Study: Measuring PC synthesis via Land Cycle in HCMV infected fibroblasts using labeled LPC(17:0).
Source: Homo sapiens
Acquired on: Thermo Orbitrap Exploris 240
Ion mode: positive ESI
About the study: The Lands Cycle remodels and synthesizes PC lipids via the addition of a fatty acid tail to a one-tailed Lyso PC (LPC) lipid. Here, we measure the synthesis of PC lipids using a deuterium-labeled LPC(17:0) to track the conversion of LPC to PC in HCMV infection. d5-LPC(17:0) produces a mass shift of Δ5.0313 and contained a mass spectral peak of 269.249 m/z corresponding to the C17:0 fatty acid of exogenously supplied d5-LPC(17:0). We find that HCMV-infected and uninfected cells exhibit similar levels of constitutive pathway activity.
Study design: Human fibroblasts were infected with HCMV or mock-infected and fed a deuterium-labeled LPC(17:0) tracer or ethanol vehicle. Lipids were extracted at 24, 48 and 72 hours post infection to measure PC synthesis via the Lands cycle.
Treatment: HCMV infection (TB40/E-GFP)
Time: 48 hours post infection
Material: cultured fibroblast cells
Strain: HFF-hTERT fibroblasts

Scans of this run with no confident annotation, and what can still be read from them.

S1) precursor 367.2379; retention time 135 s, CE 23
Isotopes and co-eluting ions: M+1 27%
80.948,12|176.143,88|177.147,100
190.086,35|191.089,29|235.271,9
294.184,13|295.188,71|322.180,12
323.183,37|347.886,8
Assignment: Best ion formula, uncertain: C23H31N2O2+. Some main peaks are unassigned, so the spectrum may be mixed.

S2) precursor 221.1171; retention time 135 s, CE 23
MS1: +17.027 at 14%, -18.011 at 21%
52.994,2|137.096,2 <C9H13O+ (C4H4O2 lost)>|193.123,3 <C12H17O2+ (CO lost)>
221.117,100 <C13H17O3+ (precursor)>
Assignment: Best ion formula, uncertain: C13H17O3+.
Candidates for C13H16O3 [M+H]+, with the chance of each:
10,10-diethyl-4-oxatricyclo[5.2.1.02,6]dec-8-ene-3,5-dione, CCC1(CC)C2C=CC1C1C(=O)OC(=O)C12 (0.28)
2-butyl-4-oxatricyclo[5.2.1.02,6]dec-8-ene-3,5-dione, CCCCC12C(=O)OC(=O)C1C1C=CC2C1 (0.12)
4-(2,4,5-trimethyl-3,6-dioxocyclohexa-1,4-dien-1-yl)butanal, CC1=C(C)C(=O)C(CCCC=O)=C(C)C1=O (0.07)
other (0.53)

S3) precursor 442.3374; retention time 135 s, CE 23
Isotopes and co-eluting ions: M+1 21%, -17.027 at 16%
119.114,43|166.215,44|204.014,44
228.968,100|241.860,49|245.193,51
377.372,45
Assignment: Best ion formula, uncertain: C21H48NO8+. This ion alone may not settle the call.

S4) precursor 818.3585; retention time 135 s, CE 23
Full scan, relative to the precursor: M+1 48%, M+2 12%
87.064,3|113.060,100 <C6H9O2+>|173.096,8 <C12H13O+>
202.090,4|246.992,2|262.201,3
287.113,3|291.123,4 <C16H19O5+>|305.152,3
370.398,3|599.309,2|698.223,3
729.312,14 <C38H49O14+ (C3H7NO2 lost)>|783.325,3
Assignment: Best ion formula, uncertain: C41H56NO16+.

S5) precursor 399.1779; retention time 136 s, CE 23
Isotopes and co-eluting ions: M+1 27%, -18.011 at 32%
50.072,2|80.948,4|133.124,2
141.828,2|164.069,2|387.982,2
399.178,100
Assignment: Best ion formula, uncertain: C21H28NaO6+. This scan alone may not settle the call.

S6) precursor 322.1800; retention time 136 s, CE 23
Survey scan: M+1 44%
159.081,2 <C11H11O+ (C10H13NO lost)>|200.809,1|231.125,3 <C14H17NO2+•>
294.184,10 <C20H24NO+ (CO lost)>|322.180,100 <C21H24NO2+ (precursor)>
Assignment: Best ion formula, uncertain: C21H24NO2+.

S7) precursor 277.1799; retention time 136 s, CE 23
110.044,2|149.023,3 <C8H5O3+ (C9H20 lost)>|235.169,2 <C15H23O2+ (C2H2O lost)>
277.179,100 <C17H25O3+ (precursor)>
Assignment: Best ion formula, uncertain: C17H25O3+. The spectrum may be mixed.

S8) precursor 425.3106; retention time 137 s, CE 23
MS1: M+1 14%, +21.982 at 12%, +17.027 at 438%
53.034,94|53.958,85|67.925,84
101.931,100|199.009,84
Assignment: Best ion formula, uncertain: C21H45O8+. This scan alone may not settle the call.

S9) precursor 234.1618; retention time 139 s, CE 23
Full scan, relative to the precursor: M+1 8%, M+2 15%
83.086,4 <C6H11+ (C6H14ClNO lost)>|95.086,2 <C7H11+ (C5H14ClNO lost)>|97.065,1 <C6H9O+ (C6H16ClN lost)>
97.101,2 <C7H13+ (C5H12ClNO lost)>|100.076,2 <C5H10NO+ (C7H15Cl lost)>|111.080,1 <C7H11O+ (C5H14ClN lost)>
121.101,1 <C9H13+ (C3H12ClNO lost)>|128.107,1 <C7H14NO+ (C5H11Cl lost)>|131.909,1
158.980,1|163.148,10|181.159,5
198.185,13 <C12H24NO+ (HCl lost)>|234.162,100 <C12H25ClNO+ (precursor)>
Assignment: Tentatively 12-chlorododecanamide, NC(=O)CCCCCCCCCCCCl or a related isomer (C12H24ClNO, [M+H]+).
Candidates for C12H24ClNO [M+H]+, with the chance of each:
12-chlorododecanamide, NC(=O)CCCCCCCCCCCCl (0.63)
other (0.37)

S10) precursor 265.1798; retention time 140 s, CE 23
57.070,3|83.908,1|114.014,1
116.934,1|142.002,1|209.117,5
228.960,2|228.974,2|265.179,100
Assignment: Best ion formula, uncertain: C16H25O3+. The spectrum may be mixed.

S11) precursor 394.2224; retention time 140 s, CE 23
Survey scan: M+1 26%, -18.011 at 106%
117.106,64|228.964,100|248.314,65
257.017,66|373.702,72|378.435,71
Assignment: Best ion formula, uncertain: C21H32NO6+. This ion alone may not settle the call. Some main peaks are unassigned, so the spectrum may be mixed.

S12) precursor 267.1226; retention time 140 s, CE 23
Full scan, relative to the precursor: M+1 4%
62.982,2|71.049,4 <C4H7O+ (C10H12O4 lost)>|73.897,1
83.049,6 <C5H7O+ (C9H12O4 lost)>|101.060,6 <C5H9O2+ (C9H10O3 lost)>|107.049,14 <C7H7O+ (C7H12O4 lost)>
149.060,2 <C9H9O2+ (C5H10O3 lost)>|159.080,2 <C11H11O+ (C3H8O4 lost)>|161.081,3 <C7H13O4+ (C7H6O lost)>
202.078,9|225.126,1|228.970,2
249.185,3|267.123,100 <C14H19O5+ (precursor)>
Assignment: Ion C14H19O5+, likely [M+H]+ of C14H18O5; structure open.
Candidates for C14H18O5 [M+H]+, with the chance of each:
COC1CC(O)C2OC(c3ccccc3)OCC2O1 (0.09)
Methyl 4,6-O-benzylidene-3-deoxy-a-glucopyranoside, COC1OC2COC(c3ccccc3)OC2CC1O (0.08)
CC1OC2COC(c3ccccc3)OC2C(O)C1O (0.05)
O=C(CCc1ccc(O)cc1)OCC1(CO)COC1 (in silico) (0.04)
[5-(hydroxymethyl)-2-phenyl-1,3-dioxan-5-yl]methyl acetate, CC(=O)OCC1(CO)COC(c2ccccc2)OC1 (in silico) (0.03)
other (0.71)

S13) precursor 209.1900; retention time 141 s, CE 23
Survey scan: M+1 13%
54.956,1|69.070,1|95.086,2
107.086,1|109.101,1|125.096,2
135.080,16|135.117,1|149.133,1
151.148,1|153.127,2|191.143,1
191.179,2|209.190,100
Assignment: Ion formula C14H25O+; adduct and structure open.

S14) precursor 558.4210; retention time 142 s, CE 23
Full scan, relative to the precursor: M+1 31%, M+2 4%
59.049,94 <C3H7O+>|106.983,7|115.075,21 <C6H11O2+>
117.091,100 <C6H13O2+>|142.166,7|172.165,6
175.133,80 <C9H19O3+>|233.175,36 <C12H25O4+>|291.217,15 <C15H31O5+>
343.405,7|347.784,6|463.354,7
512.952,8|541.393,30 <C27H57O10+ (NH3 lost)>
Assignment: [M+NH4]+ of C27H56O10, probably PPG (9), CC(O)COC(C)COC(C)COC(C)COC(C)COC(C)COC(C)COC(C)COC(C)CO. Class: Organooxygen compounds.
Candidates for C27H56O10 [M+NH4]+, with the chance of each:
PPG (9), CC(O)COC(C)COC(C)COC(C)COC(C)COC(C)COC(C)COC(C)COC(C)CO (0.86)
other (0.14)

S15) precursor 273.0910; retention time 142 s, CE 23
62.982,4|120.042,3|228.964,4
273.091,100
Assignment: Best ion formula, uncertain: C19H13O2+. This scan alone may not settle the call. The spectrum may be mixed.

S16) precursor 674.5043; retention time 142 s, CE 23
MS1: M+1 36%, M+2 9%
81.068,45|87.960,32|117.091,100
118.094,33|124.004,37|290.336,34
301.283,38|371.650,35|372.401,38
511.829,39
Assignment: Ion formula C33H72NO12+; adduct and structure open. This scan alone may not settle the call. Some main peaks are unassigned, so the spectrum may be mixed.

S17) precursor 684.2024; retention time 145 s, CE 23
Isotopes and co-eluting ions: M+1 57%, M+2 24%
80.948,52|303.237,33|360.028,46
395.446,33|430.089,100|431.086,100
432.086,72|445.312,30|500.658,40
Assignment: Likely siloxane background ion. This scan alone may not settle the call.

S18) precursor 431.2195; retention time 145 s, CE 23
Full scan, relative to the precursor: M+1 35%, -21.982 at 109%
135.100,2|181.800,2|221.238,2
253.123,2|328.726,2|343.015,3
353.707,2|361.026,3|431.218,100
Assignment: Best ion formula, uncertain: C26H32NaO4+. This ion alone may not settle the call.

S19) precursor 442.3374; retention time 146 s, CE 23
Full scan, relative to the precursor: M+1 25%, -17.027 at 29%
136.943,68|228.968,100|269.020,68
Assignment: Best ion formula, uncertain: C21H48NO8+. This ion alone may not settle the call.

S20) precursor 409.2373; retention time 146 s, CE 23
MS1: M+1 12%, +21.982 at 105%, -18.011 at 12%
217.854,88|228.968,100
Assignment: Best ion formula, uncertain: C26H33O4+. This scan alone may not settle the call.

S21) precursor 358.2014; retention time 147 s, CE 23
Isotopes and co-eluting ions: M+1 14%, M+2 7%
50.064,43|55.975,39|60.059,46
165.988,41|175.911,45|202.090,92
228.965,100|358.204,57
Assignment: Best ion formula, uncertain: C21H28NO4+. This scan alone may not settle the call. Some main peaks are unassigned, so the spectrum may be mixed.

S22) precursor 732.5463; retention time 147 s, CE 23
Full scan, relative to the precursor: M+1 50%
107.135,12|115.076,14 <C6H11O2+>|117.091,100 <C6H13O2+>
175.133,49 <C9H19O3+>|228.964,18|233.175,31 <C12H25O4+>
253.714,11|278.998,15
Assignment: [M+NH4]+ of C36H74O13, probably PPG (12), CC(O)COC(C)COC(C)COC(C)COC(C)COC(C)COC(C)COC(C)COC(C)COC(C)COC(C)COC(C)CO. Class: Organooxygen compounds.
Candidates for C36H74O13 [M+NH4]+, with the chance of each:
PPG (12), CC(O)COC(C)COC(C)COC(C)COC(C)COC(C)COC(C)COC(C)COC(C)COC(C)COC(C)COC(C)CO (0.86)
other (0.14)

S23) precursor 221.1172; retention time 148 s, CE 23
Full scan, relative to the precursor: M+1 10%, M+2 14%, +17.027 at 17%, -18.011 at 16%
49.928,2|78.065,2|99.924,1
151.111,2 <C10H15O+ (C3H2O2 lost)>|165.055,4 <C9H9O3+ (C4H8 lost)>|221.117,100 <C13H17O3+ (precursor)>
Assignment: Best ion formula, uncertain: C13H17O3+.

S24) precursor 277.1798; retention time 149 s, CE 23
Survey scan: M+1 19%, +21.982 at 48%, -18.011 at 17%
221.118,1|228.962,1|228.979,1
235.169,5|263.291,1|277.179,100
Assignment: Ion formula C17H25O3+; adduct and structure open.

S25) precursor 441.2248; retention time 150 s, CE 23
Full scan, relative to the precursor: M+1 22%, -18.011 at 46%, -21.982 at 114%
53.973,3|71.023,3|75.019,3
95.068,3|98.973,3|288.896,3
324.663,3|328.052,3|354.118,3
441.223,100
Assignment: Best ion formula, uncertain: C24H34NaO6+. This scan alone may not settle the call.

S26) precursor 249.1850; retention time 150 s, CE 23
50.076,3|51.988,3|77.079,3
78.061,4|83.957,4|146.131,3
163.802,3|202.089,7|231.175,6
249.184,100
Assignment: Ion formula C16H25O2+; adduct and structure open. This scan alone may not settle the call. The spectrum may be mixed.

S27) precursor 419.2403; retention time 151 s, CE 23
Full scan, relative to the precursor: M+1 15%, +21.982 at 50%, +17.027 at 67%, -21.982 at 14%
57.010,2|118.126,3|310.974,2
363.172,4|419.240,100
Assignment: Best ion formula, uncertain: C22H36NaO6+. This ion alone may not settle the call.

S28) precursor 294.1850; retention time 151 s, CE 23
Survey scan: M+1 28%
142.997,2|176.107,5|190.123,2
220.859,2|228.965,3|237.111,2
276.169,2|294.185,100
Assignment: Best ion formula, uncertain: C20H24NO+.

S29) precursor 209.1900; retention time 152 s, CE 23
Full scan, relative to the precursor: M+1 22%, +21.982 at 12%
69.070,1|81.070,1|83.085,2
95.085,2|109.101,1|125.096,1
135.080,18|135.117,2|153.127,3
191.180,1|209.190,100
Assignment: Ion C14H25O+, likely [M+H]+ of C14H24O; structure open.
